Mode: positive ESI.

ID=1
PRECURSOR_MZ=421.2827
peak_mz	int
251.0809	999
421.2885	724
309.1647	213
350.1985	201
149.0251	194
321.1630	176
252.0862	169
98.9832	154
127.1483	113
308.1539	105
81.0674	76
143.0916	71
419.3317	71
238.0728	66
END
Small ions: 127.1483 C9H19+. Formula: undetermined. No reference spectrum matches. RT 8.8 min.

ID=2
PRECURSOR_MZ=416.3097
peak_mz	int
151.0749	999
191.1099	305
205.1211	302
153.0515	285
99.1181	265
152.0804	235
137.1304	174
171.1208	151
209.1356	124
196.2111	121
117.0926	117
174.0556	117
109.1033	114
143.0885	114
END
Formula: undetermined. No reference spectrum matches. RT 8.9 min.

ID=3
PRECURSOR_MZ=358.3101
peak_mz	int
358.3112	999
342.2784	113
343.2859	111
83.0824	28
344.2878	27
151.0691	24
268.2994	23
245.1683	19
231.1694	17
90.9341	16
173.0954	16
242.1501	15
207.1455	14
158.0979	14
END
Best ion formula, uncertain: C24H40NO+. A better scan would help confirm this. RT 9.0 min.

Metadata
Sample origin: Homo sapiens
MS platform: maXis impact HD
Material: stool (fecal swab)
Method: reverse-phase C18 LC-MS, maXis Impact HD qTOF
Extract: 90% ethanol-water
Dataset: American Gut Phase 1 - Metabolomics
MassIVE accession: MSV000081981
